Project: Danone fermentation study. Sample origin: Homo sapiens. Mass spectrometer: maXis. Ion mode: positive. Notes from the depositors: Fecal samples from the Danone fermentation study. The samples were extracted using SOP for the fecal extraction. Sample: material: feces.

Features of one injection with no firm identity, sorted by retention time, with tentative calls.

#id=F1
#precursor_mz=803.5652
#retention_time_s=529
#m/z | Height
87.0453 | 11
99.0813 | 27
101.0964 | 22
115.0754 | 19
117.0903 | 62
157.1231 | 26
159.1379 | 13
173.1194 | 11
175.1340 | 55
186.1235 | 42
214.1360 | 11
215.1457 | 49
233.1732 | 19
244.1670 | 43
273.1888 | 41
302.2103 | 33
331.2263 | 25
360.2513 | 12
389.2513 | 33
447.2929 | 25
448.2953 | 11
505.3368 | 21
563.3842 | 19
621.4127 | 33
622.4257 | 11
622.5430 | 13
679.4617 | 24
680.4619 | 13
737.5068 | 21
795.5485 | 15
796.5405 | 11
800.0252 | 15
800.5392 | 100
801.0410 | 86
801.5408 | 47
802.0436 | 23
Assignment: By mass alone: 157.1231 C9H17O2+, 101.0964 C6H13O+, 99.0813 C6H11O+.

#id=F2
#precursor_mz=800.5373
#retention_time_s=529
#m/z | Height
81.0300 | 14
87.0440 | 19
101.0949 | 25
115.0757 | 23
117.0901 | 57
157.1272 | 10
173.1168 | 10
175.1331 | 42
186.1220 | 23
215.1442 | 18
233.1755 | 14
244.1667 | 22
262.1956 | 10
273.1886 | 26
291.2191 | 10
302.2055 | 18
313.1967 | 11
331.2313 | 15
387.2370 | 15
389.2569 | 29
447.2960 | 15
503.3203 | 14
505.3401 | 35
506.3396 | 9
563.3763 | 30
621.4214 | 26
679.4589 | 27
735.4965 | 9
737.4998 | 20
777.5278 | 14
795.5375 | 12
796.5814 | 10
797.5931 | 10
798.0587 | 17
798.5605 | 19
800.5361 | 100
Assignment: By mass alone: 115.0757 C6H11O2+, 87.0440 C4H7O2+.

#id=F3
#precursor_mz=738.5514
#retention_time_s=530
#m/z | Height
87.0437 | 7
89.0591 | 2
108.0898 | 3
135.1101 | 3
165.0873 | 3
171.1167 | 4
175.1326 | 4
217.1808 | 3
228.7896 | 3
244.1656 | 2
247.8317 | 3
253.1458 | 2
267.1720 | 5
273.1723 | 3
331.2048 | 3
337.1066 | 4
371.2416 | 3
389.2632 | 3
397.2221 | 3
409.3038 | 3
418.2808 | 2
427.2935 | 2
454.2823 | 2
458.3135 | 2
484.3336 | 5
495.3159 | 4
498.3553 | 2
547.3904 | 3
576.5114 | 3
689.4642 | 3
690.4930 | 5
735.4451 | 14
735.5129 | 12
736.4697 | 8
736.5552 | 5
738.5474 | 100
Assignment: Ion formula probably C40H77NNaO9+. This ion alone may not settle the call.

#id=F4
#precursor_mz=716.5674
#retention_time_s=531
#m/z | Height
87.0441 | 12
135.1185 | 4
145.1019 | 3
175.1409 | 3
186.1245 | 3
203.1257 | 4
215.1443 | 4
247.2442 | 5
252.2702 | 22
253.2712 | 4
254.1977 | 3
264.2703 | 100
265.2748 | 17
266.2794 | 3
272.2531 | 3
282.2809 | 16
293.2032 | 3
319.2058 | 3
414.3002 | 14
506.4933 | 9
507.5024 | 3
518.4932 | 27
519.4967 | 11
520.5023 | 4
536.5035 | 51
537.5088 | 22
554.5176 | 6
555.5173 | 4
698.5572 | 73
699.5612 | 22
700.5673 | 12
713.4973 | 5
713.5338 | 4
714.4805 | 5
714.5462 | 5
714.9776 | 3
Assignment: Composition C40H78NO9+; not identified further. This scan alone may not settle the call.

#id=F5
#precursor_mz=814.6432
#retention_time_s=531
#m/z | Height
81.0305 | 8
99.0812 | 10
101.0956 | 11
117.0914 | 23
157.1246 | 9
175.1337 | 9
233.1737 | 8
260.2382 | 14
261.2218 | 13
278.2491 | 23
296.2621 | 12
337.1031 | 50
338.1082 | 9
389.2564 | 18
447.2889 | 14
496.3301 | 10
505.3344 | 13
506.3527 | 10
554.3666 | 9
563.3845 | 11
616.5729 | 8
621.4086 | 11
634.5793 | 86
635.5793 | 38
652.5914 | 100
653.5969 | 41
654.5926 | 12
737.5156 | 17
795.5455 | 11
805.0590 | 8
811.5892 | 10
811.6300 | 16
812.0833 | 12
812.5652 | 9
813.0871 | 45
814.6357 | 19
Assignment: C46H88NO10+; most likely C46H87NO10 as [M+H]+. No structure assigned.
Fragment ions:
- 814.6357 C46H88NO10+ precursor
- 654.5926 C44H78O3+•
- 652.5914 C40H78NO5+
- 635.5793 C44H75O2+
- 634.5793 C40H76NO4+
- 447.2889 C30H39O3+
- 389.2564 C23H35NO4+•
- 278.2491 C18H32NO+
- 261.2218 C18H29O+
- 260.2382 C18H30N+
- 233.1737 C12H25O4+
- 175.1337 C9H19O3+
- 117.0914 C6H13O2+
- 101.0956 C6H13O+
- 99.0812 C6H11O+

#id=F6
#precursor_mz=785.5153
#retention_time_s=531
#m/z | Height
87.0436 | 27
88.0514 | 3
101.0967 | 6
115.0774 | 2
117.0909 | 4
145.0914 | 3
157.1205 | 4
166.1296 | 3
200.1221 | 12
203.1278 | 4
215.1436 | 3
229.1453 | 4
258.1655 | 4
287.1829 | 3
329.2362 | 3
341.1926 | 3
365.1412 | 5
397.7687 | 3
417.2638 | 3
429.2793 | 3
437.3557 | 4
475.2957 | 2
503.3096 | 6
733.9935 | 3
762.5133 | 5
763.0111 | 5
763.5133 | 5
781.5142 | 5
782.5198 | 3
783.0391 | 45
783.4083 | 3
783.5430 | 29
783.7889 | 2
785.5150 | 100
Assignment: By mass alone: 101.0967 C6H13O+, 87.0436 C4H7O2+.

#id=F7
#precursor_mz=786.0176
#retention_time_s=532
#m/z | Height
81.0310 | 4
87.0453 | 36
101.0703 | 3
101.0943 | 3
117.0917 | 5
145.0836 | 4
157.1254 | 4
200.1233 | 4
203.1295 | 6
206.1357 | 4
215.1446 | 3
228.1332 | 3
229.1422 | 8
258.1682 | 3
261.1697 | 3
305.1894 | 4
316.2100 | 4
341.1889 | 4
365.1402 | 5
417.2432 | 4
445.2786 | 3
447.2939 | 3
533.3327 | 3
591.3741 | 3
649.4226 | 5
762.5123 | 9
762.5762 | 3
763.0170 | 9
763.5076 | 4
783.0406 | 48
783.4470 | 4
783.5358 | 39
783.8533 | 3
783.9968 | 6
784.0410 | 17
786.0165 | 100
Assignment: By mass alone: 117.0917 C6H13O2+, 101.0703 C4H9N2O+.

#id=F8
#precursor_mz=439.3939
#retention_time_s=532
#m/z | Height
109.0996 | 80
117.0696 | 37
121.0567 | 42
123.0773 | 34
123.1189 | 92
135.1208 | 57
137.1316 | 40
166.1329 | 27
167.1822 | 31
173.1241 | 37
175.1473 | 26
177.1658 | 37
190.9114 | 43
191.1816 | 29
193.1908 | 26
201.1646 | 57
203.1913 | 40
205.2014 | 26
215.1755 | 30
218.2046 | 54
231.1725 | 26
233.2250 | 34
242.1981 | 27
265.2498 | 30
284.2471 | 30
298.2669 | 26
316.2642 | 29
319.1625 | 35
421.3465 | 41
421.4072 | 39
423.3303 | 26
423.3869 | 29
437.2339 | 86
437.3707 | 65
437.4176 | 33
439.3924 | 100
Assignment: Composition C31H51O+; not identified further. This scan alone may not settle the call.

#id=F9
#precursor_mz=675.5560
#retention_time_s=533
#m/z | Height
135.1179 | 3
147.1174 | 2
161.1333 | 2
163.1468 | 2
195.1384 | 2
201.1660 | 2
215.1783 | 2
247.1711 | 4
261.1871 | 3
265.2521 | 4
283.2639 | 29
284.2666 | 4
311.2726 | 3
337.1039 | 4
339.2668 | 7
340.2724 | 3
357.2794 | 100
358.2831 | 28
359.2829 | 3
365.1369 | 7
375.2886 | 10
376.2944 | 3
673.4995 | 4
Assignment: C42H75O6+; most likely C42H74O6 as [M+H]+. No structure assigned. Class: Steroids and steroid derivatives.
Fragment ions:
- 375.2886 C24H39O3+
- 357.2794 C24H37O2+
- 339.2668 C24H35O+
- 283.2639 C18H35O2+
Structure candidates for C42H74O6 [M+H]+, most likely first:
- CCCCCCC(O)CCCCCCCCCCC(=O)OC1CCC2(C)C(CCC3C2CC(O)C2(C)C(C(C)CCC(=O)O)CCC32)C1 (in silico) (0.08)
- CCCCCCC(O)CCCCCCCCCCC(=O)OC1CCC2(C)C(C1)CC(O)C1C2CCC2(C)C(C(C)CCC(=O)O)CCC12 (in silico) (0.06)
- other (0.86)

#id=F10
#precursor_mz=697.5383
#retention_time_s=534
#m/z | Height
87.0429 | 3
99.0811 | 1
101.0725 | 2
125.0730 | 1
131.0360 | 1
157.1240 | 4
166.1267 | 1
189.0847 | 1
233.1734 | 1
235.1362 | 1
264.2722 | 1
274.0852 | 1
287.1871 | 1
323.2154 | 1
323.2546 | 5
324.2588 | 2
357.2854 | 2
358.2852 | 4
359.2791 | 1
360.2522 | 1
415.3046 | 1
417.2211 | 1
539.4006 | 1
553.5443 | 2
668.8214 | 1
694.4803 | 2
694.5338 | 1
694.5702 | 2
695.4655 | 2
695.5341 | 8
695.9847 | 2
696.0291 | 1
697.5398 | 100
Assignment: Ion formula probably C42H74NaO6+. This ion alone may not settle the call.

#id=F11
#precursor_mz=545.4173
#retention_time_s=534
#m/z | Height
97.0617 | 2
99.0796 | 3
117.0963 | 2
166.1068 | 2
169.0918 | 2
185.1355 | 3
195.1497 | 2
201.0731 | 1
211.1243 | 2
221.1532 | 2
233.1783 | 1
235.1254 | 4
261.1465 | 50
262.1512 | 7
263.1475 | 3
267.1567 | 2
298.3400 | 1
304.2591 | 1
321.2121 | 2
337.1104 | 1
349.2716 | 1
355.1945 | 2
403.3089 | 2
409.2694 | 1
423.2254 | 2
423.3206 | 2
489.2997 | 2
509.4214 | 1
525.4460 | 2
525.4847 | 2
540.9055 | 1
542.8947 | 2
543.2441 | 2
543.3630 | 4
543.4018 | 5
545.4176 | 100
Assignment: Ion formula probably C34H57O5+. This scan alone may not settle the call.

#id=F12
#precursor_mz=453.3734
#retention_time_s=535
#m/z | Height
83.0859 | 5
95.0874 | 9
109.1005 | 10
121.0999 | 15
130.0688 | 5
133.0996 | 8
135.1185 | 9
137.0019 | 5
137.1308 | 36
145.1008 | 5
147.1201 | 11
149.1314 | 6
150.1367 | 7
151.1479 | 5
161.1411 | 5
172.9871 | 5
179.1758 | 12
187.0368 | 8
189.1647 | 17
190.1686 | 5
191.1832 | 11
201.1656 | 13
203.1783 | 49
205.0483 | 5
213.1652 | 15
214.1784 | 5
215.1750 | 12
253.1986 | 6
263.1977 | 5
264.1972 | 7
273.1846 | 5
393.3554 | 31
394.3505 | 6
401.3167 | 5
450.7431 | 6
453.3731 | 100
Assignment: Composition C31H49O2+; not identified further.

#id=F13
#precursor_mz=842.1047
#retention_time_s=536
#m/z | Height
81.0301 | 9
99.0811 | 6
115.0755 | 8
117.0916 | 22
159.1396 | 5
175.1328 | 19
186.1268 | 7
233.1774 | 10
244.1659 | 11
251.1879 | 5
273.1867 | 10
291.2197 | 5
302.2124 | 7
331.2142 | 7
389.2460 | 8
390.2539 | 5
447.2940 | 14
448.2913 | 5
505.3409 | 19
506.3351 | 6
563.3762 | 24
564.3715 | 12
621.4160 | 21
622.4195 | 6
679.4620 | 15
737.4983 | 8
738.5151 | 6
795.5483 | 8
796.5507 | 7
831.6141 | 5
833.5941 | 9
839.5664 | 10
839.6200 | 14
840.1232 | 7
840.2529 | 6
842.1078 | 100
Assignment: By mass alone: 117.0916 C6H13O2+, 115.0755 C6H11O2+, 99.0811 C6H11O+.

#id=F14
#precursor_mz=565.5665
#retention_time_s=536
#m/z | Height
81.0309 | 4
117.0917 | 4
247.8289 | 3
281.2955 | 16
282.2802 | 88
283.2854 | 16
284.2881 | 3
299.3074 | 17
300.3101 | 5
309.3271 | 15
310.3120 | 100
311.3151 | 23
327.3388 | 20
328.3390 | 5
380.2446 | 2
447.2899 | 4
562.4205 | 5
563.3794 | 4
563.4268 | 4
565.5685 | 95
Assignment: Likely N-[2-(hexadecanoylamino)ethyl]octadecanamide, CCCCCCCCCCCCCCCCCC(=O)NCCNC(=O)CCCCCCCCCCCCCCC or a close isomer (C36H72N2O2, [M+H]+).
Fragment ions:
- 565.5685 C36H73N2O2+ precursor
- 327.3388 C20H43N2O+
- 310.3120 C20H40NO+
- 309.3271 C20H41N2+
- 299.3074 C18H39N2O+
- 282.2802 C18H36NO+
- 281.2955 C18H37N2+
- 117.0917 C6H13O2+
Structure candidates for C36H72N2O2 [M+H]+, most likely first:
- N-[2-(hexadecanoylamino)ethyl]octadecanamide, CCCCCCCCCCCCCCCCCC(=O)NCCNC(=O)CCCCCCCCCCCCCCC (0.72)
- other (0.28)

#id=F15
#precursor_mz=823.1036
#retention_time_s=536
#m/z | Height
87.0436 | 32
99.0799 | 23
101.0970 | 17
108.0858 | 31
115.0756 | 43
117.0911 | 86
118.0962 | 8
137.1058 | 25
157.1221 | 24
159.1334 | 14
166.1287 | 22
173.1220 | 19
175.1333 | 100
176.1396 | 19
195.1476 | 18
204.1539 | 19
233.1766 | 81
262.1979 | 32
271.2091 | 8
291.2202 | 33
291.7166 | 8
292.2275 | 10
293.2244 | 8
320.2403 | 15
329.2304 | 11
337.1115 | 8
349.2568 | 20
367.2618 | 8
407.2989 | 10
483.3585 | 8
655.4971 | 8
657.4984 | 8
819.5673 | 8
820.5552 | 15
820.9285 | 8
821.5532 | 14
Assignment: By mass alone: 115.0756 C6H11O2+, 101.0970 C6H13O+, 87.0436 C4H7O2+.

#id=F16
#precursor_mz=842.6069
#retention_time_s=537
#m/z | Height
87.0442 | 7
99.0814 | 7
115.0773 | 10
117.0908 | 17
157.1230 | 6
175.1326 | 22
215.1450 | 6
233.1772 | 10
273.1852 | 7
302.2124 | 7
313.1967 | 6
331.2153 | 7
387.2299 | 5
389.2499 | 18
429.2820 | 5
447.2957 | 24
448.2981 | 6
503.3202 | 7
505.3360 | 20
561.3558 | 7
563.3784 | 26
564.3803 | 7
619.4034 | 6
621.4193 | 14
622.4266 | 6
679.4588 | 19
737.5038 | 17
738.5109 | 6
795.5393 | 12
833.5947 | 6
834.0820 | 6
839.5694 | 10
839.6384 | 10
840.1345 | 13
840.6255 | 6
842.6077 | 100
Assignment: By mass alone: 157.1230 C9H17O2+, 87.0442 C4H7O2+.
